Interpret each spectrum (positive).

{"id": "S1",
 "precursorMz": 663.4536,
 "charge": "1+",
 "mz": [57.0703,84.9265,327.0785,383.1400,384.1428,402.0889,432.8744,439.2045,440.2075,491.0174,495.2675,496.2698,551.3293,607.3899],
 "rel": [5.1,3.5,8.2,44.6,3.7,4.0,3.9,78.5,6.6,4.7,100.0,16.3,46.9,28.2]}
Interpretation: Losses from the precursor: C4H8 to 607.3899. Fragment formulas: 551.3293 C34H48O4P+, 495.2675 C30H40O4P+, 439.2045 C26H32O4P+. Likely Tris(2,4-di-tert-butylphenyl)phosphate, CC(C)(C)c1ccc(OP(=O)(Oc2ccc(C(C)(C)C)cc2C(C)(C)C)Oc2ccc(C(C)(C)C)cc2C(C)(C)C)c(C(C)(C)C)c1 or a close isomer (C42H63O4P, [M+H]+). Class: Organic phosphoric acids and derivatives. Confidence 0.74. Eluted at 7 s.
Candidates for C42H63O4P [M+H]+, with the chance of each: Tris(2,4-di-tert-butylphenyl)phosphate, CC(C)(C)c1ccc(OP(=O)(Oc2ccc(C(C)(C)C)cc2C(C)(C)C)Oc2ccc(C(C)(C)C)cc2C(C)(C)C)c(C(C)(C)C)c1: 0.41 | other: 0.59

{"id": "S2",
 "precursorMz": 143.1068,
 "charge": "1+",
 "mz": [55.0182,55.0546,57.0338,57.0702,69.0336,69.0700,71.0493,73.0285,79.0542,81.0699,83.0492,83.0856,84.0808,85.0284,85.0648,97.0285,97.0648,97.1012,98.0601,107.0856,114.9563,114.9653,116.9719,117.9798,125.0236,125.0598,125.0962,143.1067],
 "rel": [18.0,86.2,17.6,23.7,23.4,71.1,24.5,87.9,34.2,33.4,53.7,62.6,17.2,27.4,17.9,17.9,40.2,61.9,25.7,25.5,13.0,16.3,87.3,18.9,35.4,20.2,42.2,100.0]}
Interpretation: Losses from the precursor: H2O to 125.0962, CH2O2 to 97.1012, C2H6O to 97.0648, C2H4O2 to 83.0856. By mass alone: 125.0962 C8H13O+, 97.1012 C7H13+, 97.0648 C6H9O+, 83.0856 C6H11+, 83.0492 C5H7O+, 73.0285 C3H5O2+, 69.0700 C5H9+, 55.0546 C4H7+. Eluted at 6 s.

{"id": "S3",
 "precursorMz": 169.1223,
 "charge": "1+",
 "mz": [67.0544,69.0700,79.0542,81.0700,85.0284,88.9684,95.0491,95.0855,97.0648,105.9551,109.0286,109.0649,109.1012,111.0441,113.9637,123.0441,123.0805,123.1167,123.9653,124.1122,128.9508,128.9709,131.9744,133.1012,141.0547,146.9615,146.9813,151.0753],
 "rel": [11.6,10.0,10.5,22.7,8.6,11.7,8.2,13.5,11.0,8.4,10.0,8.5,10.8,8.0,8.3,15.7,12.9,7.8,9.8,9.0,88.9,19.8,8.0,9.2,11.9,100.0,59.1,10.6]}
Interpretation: Losses from the precursor: C2H6O to 123.0805, C2H4O2 to 109.1012. Peaks explained: 123.0805 C8H11O+, 95.0855 C7H11+, 81.0700 C6H9+. Likely formula C10H16O2 ([M+H]+, ion C10H17O2+). Much of the strong signal is not assigned to this ion. Eluted at 13 s.

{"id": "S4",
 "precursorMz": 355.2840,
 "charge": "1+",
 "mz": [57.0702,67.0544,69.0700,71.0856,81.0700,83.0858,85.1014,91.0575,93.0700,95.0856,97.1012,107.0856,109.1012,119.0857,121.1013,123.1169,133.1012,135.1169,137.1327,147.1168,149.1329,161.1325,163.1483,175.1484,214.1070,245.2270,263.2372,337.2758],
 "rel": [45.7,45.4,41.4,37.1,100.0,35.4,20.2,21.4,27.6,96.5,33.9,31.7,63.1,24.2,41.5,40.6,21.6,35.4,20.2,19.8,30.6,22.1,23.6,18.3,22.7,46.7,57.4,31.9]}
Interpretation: Assigned ions: 95.0856 C7H11+, 81.0700 C6H9+. Likely formula C21H38O4 ([M+H]+, ion C21H39O4+). Confidence 0.96. Eluted at 10 s.

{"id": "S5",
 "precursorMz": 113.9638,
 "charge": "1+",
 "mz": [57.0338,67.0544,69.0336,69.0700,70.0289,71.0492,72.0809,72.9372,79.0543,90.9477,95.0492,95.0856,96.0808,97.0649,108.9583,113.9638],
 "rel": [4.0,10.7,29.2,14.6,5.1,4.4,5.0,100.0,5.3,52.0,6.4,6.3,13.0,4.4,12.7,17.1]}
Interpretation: Reads as iron adduct ion (FeC2H4NO+). A better scan would help confirm this. Confidence 0.95. Eluted at 14 s.

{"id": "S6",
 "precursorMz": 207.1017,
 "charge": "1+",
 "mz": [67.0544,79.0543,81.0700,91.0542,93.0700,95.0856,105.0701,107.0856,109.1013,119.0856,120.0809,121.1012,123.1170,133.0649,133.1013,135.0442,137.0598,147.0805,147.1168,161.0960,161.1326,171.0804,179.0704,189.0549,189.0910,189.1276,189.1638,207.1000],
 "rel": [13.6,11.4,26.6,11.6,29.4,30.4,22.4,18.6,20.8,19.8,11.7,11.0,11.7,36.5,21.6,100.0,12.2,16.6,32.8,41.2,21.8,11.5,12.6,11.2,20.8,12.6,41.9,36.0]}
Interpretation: Losses from the precursor: H2O to 189.0910, CH2O2 to 161.0960, C2H4O2 to 147.0805, C2H2O3 to 133.1013. By mass alone: 147.1168 C11H15+, 133.1013 C10H13+, 119.0856 C9H11+, 109.1013 C8H13+, 105.0701 C8H9+, 95.0856 C7H11+, 93.0700 C7H9+, 81.0700 C6H9+. Eluted at 10 s.

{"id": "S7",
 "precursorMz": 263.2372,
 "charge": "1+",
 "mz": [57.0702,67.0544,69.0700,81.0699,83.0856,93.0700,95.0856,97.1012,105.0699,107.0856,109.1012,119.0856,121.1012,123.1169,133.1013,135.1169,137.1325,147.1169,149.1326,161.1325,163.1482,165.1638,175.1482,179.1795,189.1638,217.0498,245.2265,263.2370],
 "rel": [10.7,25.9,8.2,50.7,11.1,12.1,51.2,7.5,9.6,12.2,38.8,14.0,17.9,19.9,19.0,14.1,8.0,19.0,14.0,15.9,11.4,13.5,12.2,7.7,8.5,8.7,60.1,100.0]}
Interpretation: Losses from the precursor: H2O to 245.2265. Fragment formulas: 245.2265 C18H29+, 109.1012 C8H13+, 95.0856 C7H11+, 81.0699 C6H9+. The ion is C18H31O+. Confidence 1.00. Eluted at 4 s.

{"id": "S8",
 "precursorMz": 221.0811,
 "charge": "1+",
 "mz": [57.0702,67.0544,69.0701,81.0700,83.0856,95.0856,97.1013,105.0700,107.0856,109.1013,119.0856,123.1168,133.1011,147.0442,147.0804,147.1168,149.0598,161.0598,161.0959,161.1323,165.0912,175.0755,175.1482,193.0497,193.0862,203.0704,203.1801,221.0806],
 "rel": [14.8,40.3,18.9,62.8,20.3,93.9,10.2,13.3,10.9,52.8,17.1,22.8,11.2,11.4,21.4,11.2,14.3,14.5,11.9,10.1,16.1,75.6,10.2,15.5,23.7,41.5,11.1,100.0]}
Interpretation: Losses from the precursor: H2O to 203.0704, CO to 193.0862, CH2O2 to 175.0755, C2H2O3 to 147.0804. Main product ions: 203.0704 C12H11O3+, 193.0862 C11H13O3+, 175.0755 C11H11O2+, 147.0804 C10H11O+, 81.0700 C6H9+, 67.0544 C5H7+. The ion is C12H13O4+. May be an in-source fragment. Confidence 0.99. Eluted at 11 s.

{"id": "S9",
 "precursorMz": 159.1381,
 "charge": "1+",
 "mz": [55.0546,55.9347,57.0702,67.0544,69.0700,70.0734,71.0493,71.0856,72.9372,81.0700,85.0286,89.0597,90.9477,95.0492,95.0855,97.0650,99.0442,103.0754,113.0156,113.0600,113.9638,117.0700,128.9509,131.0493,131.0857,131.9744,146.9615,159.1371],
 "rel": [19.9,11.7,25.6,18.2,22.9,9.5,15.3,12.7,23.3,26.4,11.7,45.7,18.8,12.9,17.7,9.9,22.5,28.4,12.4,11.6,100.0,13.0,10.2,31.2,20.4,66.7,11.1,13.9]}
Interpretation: Losses from the precursor: C4H8 to 103.0754. Main product ions: 103.0754 C5H11O2+, 81.0700 C6H9+. Likely formula C9H18O2 ([M+H]+, ion C9H19O2+). Eluted at 7 s.

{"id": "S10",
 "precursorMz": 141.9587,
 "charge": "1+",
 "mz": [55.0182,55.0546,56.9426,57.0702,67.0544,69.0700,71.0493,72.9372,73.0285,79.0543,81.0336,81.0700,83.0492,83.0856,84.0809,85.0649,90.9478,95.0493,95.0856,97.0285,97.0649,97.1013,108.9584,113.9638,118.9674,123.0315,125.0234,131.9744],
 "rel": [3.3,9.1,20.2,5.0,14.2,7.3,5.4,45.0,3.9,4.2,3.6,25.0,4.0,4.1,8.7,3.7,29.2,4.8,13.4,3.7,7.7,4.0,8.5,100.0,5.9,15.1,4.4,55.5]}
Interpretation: Likely inorganic or metal-containing ion. Confidence 0.80. Eluted at 8 s.

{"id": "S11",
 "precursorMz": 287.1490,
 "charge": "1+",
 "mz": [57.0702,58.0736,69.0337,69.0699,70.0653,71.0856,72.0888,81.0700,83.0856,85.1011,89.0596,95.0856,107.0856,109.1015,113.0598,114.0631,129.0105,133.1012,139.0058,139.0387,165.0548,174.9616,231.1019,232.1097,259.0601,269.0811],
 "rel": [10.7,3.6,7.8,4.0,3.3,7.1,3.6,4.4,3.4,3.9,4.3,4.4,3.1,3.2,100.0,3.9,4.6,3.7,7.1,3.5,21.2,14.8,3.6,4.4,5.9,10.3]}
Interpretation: Peaks explained: 113.0598 C6H9O2+, 95.0856 C7H11+, 81.0700 C6H9+, 71.0856 C5H11+, 69.0337 C4H5O+, 57.0702 C4H9+. Tentatively C=C(C)C(=O)OCCOCCOCCOC(=O)C(=C)C (C14H22O6, [M+H]+). Confidence 0.56. Eluted at 8 s.
Candidates for C14H22O6 [M+H]+, with the chance of each: C=C(C)C(=O)OCCOCCOCCOC(=O)C(=C)C: 0.56 | other: 0.44

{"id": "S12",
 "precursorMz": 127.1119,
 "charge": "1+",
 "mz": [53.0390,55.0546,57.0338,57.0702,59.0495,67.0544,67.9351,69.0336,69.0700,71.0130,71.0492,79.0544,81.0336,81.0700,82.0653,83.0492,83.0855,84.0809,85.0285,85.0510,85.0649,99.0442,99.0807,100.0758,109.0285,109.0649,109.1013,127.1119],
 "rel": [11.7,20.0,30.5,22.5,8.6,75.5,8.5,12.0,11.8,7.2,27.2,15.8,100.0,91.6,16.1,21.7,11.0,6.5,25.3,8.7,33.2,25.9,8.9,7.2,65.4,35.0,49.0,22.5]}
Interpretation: Losses from the precursor: H2O to 109.1013, C3H6 to 85.0649, C2H6O to 81.0700, C4H8 to 71.0492. Fragment formulas: 81.0700 C6H9+, 67.0544 C5H7+. Likely formula C8H14O ([M+H]+, ion C8H15O+). Confidence 0.98. Eluted at 9 s.

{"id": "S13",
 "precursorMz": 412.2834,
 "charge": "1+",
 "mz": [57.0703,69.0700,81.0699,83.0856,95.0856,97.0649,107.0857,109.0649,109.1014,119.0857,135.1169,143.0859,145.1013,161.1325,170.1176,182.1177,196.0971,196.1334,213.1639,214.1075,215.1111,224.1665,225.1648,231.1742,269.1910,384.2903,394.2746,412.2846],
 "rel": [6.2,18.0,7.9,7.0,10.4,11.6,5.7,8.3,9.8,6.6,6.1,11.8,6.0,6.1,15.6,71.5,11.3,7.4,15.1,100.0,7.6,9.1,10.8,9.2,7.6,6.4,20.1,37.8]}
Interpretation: Assigned ions: 394.2746 C26H36NO2+, 182.1177 C10H16NO2+, 69.0700 C5H9+. The ion is C26H38NO3+. Confidence 0.99. Eluted at 10 s.

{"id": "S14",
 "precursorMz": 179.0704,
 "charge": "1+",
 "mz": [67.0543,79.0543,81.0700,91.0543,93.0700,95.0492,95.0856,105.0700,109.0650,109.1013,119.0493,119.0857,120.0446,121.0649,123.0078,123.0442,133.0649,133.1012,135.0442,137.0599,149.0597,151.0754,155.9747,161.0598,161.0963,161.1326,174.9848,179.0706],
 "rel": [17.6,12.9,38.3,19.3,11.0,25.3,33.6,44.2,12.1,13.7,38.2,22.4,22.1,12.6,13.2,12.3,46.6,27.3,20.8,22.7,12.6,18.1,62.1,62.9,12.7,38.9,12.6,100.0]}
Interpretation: Losses from the precursor: H2O to 161.0598, CH2O2 to 133.0649, C2H4O2 to 119.0493, C2H2O3 to 105.0700. Likely formula C10H10O3 ([M+H]+, ion C10H11O3+). Confidence 0.84. Eluted at 13 s.

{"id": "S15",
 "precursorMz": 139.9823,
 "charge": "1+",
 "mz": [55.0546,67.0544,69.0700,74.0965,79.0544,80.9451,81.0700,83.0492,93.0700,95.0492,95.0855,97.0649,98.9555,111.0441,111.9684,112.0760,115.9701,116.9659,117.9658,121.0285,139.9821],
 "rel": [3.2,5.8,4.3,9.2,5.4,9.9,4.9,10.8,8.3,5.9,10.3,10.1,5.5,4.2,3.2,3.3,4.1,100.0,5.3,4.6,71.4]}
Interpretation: Not annotated. Eluted at 14 s.

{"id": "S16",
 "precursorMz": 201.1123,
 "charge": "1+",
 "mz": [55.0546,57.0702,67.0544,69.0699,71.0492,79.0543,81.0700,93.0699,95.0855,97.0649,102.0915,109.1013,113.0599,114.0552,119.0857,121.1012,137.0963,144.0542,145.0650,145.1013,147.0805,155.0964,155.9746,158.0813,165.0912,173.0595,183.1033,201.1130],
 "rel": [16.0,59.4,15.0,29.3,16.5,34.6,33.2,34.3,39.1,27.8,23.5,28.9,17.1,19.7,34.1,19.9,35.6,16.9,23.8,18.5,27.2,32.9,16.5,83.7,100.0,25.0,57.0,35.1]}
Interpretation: Losses from the precursor: 2 H2O to 165.0912, 3 H2O to 147.0805, CH2O2 + H2O to 137.0963, C5H8O4 to 69.0699. Main product ions: 165.0912 C10H13O2+, 95.0855 C7H11+, 57.0702 C4H9+. Likely formula C10H16O4 ([M+H]+, ion C10H17O4+). Confidence 0.87. Eluted at 11 s.

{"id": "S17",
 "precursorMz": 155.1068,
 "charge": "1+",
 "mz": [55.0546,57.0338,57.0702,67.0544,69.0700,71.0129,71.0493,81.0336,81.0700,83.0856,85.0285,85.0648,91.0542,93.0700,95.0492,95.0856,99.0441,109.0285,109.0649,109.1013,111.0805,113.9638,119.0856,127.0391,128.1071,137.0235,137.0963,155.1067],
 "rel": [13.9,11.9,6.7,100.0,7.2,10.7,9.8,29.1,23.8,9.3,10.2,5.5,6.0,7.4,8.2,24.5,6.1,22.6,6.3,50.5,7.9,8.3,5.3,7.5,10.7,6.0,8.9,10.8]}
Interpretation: Losses from the precursor: CH2O2 to 109.1013, C2H4O2 to 95.0856. Likely formula C9H14O2 ([M+H]+, ion C9H15O2+). Confidence 0.83. Eluted at 4 s.

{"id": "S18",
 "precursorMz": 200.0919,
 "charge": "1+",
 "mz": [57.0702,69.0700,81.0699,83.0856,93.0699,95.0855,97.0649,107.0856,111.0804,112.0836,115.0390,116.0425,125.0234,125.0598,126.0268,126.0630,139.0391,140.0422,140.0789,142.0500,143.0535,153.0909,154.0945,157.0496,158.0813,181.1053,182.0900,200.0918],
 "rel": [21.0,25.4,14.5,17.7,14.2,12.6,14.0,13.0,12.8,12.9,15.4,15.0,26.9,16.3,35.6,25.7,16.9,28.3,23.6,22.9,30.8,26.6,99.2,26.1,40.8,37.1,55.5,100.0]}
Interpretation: Losses from the precursor: C2H2O to 158.0813, C2H5NO2 to 125.0598. The ion is C9H14NO4+. May be an in-source fragment. Eluted at 7 s.

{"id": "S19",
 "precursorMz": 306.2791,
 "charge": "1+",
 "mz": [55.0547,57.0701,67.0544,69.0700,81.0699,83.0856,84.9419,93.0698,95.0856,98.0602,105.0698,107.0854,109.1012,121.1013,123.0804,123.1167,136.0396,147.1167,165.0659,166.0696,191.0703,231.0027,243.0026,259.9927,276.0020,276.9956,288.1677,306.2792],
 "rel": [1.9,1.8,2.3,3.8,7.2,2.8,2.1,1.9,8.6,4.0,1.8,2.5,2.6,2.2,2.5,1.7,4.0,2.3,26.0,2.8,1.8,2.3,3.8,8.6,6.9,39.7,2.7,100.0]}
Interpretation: Assigned ions: 98.0602 C5H8NO+, 95.0856 C7H11+, 81.0699 C6H9+, 69.0700 C5H9+. Best ion formula, uncertain: C20H36NO+. Eluted at 12 s.

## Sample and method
Acquired on: Q Exactive
Material: fungal culture extract
Time: 3 weeks
Run type: medium control
Method: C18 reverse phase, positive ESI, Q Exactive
Extract: ethyl acetate
Data set: Chemical and Genetic Fungal Diversity
